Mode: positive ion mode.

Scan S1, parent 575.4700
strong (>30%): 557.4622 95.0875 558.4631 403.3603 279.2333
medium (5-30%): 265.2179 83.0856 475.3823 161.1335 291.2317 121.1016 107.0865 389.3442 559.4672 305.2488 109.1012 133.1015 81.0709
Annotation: Ion formula probably C36H63O5+. This scan alone may not settle the call. Retention time: 419 s.

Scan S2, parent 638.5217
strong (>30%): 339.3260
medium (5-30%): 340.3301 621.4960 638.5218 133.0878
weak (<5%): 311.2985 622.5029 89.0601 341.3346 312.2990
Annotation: Likely formula C34H68O9 ([M+NH4]+, ion C34H72NO9+). Retention time: 420 s.

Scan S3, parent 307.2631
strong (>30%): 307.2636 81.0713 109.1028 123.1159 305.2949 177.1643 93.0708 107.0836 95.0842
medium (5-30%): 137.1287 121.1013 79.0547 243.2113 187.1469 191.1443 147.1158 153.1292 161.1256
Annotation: Ion formula C20H35O2+; adduct and structure open. Retention time: 422 s.

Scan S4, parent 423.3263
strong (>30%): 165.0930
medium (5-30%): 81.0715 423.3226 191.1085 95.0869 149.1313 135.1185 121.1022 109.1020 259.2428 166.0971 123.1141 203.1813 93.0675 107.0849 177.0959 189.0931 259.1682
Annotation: Ion formula C29H43O2+; adduct and structure open. This ion alone may not settle the call. Some main peaks are unassigned, so the spectrum may be mixed. Retention time: 423 s.

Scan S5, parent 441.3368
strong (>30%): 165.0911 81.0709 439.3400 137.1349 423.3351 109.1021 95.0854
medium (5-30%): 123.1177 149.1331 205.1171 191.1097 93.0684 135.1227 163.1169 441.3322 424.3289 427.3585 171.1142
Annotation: Likely formula C29H44O3 ([M+H]+, ion C29H45O3+). Retention time: 424 s.

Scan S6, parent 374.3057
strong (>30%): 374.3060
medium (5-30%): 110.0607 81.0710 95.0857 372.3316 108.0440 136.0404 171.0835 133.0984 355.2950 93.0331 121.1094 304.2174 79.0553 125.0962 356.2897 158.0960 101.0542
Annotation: Ion formula C24H40NO2+; adduct and structure open. Retention time: 426 s.

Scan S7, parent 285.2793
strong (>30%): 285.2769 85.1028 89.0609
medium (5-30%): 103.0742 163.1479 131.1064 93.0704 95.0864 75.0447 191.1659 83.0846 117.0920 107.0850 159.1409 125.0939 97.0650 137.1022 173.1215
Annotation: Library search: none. Formula: undetermined. Low-mass fragments fit 117.0920 C6H13O2+, 75.0447 C3H7O2+. Retention time: 431 s.

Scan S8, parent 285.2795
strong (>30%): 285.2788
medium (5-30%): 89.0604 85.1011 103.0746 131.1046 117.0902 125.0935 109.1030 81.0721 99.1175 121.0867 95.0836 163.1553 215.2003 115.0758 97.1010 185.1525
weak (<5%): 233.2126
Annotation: Ion formula C18H37O2+; adduct and structure open. Retention time: 432 s.

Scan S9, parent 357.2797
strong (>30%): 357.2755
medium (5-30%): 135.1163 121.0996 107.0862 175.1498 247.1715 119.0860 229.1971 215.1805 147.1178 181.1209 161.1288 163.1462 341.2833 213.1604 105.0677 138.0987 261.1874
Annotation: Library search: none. Formula: undetermined. Low-mass fragments fit 147.1178 C11H15+, 119.0860 C9H11+, 107.0862 C8H11+. Retention time: 432 s.

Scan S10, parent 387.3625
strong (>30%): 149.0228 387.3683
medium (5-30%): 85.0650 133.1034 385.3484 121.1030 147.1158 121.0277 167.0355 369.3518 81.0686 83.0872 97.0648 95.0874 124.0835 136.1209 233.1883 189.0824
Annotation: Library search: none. Formula: undetermined. Low-mass fragments fit 97.0648 C6H9O+, 85.0650 C5H9O+. Retention time: 433 s.

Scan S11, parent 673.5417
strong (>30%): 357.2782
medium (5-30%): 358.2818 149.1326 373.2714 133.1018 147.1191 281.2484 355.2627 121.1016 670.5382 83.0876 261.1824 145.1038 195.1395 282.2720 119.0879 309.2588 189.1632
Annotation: Ion formula C42H73O6+; adduct and structure open. This scan alone may not settle the call. Retention time: 434 s.

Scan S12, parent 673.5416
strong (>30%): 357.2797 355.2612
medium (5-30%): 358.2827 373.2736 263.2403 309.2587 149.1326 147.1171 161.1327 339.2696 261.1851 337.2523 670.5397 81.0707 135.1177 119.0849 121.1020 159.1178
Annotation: [M+H]+ of C42H72O6; probably CCCCCCCCC=CCCCCCCCC(=O)OC1CCC2(C)C(C1)CC(O)C1C2CC(O)C2(C)C(C(C)CCC(=O)O)CCC12 or a near isomer. Class: Steroids and steroid derivatives. Retention time: 435 s.
Candidates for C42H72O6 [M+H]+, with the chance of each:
- CCCCCCCCC=CCCCCCCCC(=O)OC1CCC2(C)C(C1)CC(O)C1C2CC(O)C2(C)C(C(C)CCC(=O)O)CCC12: 14%
- other: 86%
Assigned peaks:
- 81.0707 C6H9+
- 121.1020 C9H13+
- 135.1177 C10H15+
- 147.1171 C11H15+
- 149.1326 C11H17+
- 159.1178 C12H15+
- 161.1327 C12H17+
- 261.1851 C17H25O2+
- 309.2587 C23H33+
- 339.2696 C24H35O+
- 357.2797 C24H37O2+

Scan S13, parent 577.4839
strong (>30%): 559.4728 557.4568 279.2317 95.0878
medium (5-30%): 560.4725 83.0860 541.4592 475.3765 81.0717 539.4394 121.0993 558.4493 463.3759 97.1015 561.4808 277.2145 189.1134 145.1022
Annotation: Ion formula probably C36H65O5+. Retention time: 435 s.

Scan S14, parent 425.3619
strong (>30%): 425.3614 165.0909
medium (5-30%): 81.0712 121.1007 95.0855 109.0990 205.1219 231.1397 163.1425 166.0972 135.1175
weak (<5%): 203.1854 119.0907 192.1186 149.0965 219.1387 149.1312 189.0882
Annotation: Ion formula probably C24H50NaO4+. This ion alone may not settle the call. Retention time: 436 s.

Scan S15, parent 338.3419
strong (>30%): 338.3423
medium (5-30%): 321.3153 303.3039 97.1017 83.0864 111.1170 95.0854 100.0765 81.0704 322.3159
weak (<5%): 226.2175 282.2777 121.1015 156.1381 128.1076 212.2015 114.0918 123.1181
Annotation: Tentatively the lipid FA 22:1 amide (C22H43NO, [M+H]+). Retention time: 438 s.
Assigned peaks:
- 81.0704 C6H9+
- 83.0864 C6H11+
- 95.0854 C7H11+
- 97.1017 C7H13+
- 100.0765 C5H10NO+
- 111.1170 C8H15+
- 114.0918 C6H12NO+
- 121.1015 C9H13+
- 123.1181 C9H15+
- 128.1076 C7H14NO+
- 156.1381 C9H18NO+
- 212.2015 C13H26NO+
- 226.2175 C14H28NO+
- 338.3423 precursor

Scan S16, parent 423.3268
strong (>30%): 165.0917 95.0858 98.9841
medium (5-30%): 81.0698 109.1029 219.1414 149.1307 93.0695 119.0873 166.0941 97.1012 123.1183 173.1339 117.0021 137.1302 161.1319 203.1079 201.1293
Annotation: Ion formula probably C29H43O2+. The call may need more than this one scan. Retention time: 439 s.
Assigned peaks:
- 81.0698 C6H9+
- 93.0695 C7H9+
- 95.0858 C7H11+
- 97.1012 C7H13+
- 123.1183 C9H15+
- 165.0917 C10H13O2+
- 173.1339 C13H17+
- 203.1079 C13H15O2+

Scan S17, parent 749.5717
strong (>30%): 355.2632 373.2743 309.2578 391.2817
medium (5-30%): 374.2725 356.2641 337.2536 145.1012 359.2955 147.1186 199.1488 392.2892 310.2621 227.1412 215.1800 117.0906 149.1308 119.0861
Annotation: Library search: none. Formula: undetermined. Low-mass fragments fit 119.0861 C9H11+. Retention time: 442 s.

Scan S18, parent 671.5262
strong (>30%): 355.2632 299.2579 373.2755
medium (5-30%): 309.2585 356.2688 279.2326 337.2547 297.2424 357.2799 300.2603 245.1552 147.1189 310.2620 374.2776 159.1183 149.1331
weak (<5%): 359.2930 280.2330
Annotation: Likely formula C42H70O6 ([M+H]+, ion C42H71O6+). Retention time: 443 s.

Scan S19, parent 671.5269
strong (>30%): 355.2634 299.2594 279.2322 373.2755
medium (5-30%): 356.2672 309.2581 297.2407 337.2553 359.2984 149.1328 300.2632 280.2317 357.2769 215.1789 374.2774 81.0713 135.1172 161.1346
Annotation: Likely formula C42H70O6 ([M+H]+, ion C42H71O6+). Retention time: 444 s.

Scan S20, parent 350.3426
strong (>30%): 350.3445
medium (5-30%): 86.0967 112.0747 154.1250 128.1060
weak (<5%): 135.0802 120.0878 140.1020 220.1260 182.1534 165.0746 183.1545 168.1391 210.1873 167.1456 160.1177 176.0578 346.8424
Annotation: Tentatively the lipid FA 18:1 amide of piperidine (C23H43NO, [M+H]+). Retention time: 444 s.

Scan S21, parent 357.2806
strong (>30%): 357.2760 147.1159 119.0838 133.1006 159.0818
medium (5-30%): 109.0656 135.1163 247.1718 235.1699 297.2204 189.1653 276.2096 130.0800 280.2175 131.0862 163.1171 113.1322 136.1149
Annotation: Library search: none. Formula: undetermined. Low-mass fragments fit 131.0862 C10H11+, 109.0656 C7H9O+. Retention time: 444 s.

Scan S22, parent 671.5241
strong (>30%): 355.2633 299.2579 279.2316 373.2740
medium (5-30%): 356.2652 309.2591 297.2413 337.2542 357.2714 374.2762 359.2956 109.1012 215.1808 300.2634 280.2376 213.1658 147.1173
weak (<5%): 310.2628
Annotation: Likely formula C42H70O6 ([M+H]+, ion C42H71O6+). Retention time: 444 s.

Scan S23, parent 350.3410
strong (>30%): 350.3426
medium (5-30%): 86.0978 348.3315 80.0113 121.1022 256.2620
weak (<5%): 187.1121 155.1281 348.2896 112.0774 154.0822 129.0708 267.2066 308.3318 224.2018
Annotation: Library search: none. Formula: undetermined. Losses from the precursor: C2H2O to 308.3318. Low-mass fragments fit 129.0708 C10H9+, 121.1022 C9H13+. Retention time: 445 s.

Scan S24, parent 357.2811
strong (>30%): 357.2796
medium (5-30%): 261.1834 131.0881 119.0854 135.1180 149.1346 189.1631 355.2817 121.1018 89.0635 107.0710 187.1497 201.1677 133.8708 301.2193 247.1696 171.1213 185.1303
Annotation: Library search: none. Formula: undetermined. Losses from the precursor: C4H8 to 301.2193. Low-mass fragments fit 121.1018 C9H13+, 107.0710 C4H11O3+. Retention time: 445 s.

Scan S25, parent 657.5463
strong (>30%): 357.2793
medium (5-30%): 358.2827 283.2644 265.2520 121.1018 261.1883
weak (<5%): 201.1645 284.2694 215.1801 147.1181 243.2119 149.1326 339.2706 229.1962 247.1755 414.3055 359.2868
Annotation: Likely formula C42H72O5 ([M+H]+, ion C42H73O5+). Class: Steroids and steroid derivatives. Retention time: 446 s.
Candidates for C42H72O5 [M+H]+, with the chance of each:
- CCCCCCCCC=CCCCCCCCC(=O)OC1CCC2(C)C(CCC3C2CC(O)C2(C)C(C(C)CCC(=O)O)CCC32)C1: 30%
- CCCCCCCCC=CCCCCCCCC(=O)OC1CCC2(C)C(C1)CC(O)C1C2CCC2(C)C(C(C)CCC(=O)O)CCC12 (in silico): 7%
- other: 63%
Assigned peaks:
- 121.1018 C9H13+
- 201.1645 C15H21+
- 215.1801 C16H23+
- 283.2644 C18H35O2+
- 357.2793 C24H37O2+

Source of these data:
Source: Homo sapiens
Mass spectrometer: maXis
Study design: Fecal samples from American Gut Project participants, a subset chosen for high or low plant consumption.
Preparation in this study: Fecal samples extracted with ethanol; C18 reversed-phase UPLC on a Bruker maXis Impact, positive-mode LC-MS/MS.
Extract: ethanol
Method: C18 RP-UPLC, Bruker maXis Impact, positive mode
Material: feces
Study: AGP high/low plant consumption subset
Tags: fecal, human
